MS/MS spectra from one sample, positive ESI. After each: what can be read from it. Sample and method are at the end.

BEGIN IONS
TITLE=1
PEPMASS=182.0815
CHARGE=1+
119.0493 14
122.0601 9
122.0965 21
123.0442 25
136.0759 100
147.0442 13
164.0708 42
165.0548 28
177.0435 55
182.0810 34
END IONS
C9H12NO3+; most likely C9H11NO3 as [M+H]+. No structure assigned. Eluted at 2.6 min.
Chance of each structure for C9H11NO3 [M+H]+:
0.48 Tyrosine, NC(Cc1ccc(O)cc1)C(=O)O
0.52 not listed
Peak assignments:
182.0810 C9H12NO3+ precursor
165.0548 C9H9O3+
164.0708 C9H10NO2+
147.0442 C9H7O2+
136.0759 C8H10NO+
123.0442 C7H7O2+
122.0601 C7H8NO+
119.0493 C8H7O+

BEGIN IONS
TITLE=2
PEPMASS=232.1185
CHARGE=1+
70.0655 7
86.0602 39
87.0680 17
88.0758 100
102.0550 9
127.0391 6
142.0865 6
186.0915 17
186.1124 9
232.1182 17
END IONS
Best ion formula, uncertain: C10H18NO5+. Another ion of the same compound would help confirm this. Eluted at 2.6 min.
Peak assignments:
232.1182 C10H18NO5+ precursor
186.1124 C9H16NO3+
142.0865 C7H12NO2+
127.0391 C6H7O3+
102.0550 C4H8NO2+
88.0758 C4H10NO+
86.0602 C4H8NO+
70.0655 C4H8N+

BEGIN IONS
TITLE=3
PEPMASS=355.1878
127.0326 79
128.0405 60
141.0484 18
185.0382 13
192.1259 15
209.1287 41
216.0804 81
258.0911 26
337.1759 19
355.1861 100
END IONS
Best ion formula, uncertain: C20H28NaO4+. This spectrum alone may not be enough to confirm it. Some main peaks are unassigned, so the spectrum may be mixed. Eluted at 2.6 min.

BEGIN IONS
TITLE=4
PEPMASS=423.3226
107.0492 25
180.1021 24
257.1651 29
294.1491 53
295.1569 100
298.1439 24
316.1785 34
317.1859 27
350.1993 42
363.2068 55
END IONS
Low-mass fragments fit 107.0492 C7H7O+. Eluted at 2.6 min.

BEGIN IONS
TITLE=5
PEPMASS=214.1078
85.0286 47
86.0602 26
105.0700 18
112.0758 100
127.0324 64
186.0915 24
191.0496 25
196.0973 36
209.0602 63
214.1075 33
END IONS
Best ion formula, uncertain: C10H16NO4+. Eluted at 2.6 min.
Peak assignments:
214.1075 C10H16NO4+ precursor
196.0973 C10H14NO3+
112.0758 C6H10NO+
105.0700 C8H9+
86.0602 C4H8NO+
85.0286 C4H5O2+

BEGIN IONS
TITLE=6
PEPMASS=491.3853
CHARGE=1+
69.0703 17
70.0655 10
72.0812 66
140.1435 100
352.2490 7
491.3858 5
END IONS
Candidate ion formulas, none certain: C29H51N2O4+ (score 0.75, explains 91%). If right, neutral C29H50N2O4, [M+H]+. If C29H51N2O4+: peaks explained: 352.2490 C20H34NO4+, 140.1435 C9H18N+, 72.0812 C4H10N+, 70.0655 C4H8N+, 69.0703 C5H9+. Eluted at 2.6 min.

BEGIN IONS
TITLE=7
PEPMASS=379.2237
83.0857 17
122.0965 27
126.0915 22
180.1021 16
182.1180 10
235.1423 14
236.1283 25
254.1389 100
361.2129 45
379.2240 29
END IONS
Precursor loses H2O to 361.2129. Candidate ion formulas, none certain: C20H31N2O5+ (score 0.78, explains 92%). If right, neutral C20H30N2O5, [M+H]+. If C20H31N2O5+: peaks explained: 361.2129 C20H29N2O4+, 254.1389 C13H20NO4+, 236.1283 C13H18NO3+, 182.1180 C10H16NO2+, 180.1021 C10H14NO2+, 126.0915 C7H12NO+, 122.0965 C8H12N+, 83.0857 C6H11+. Eluted at 2.6 min.

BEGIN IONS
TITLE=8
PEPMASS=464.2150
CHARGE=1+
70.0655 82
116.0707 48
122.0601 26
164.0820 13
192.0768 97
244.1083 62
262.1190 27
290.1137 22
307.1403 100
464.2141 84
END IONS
C21H30N5O7+; most likely C21H29N5O7 as [M+H]+. No structure assigned. Class: Carboxylic acids and derivatives. Eluted at 2.5 min.
Peak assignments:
464.2141 C21H30N5O7+ precursor
307.1403 C14H19N4O4+
290.1137 C14H16N3O4+
262.1190 C13H16N3O3+
244.1083 C13H14N3O2+
192.0768 C9H10N3O2+
164.0820 C8H10N3O+
122.0601 C7H8NO+
116.0707 C5H10NO2+
70.0655 C4H8N+

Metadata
Source given for the study: environmental samples
MS platform: Q Exactive
Method: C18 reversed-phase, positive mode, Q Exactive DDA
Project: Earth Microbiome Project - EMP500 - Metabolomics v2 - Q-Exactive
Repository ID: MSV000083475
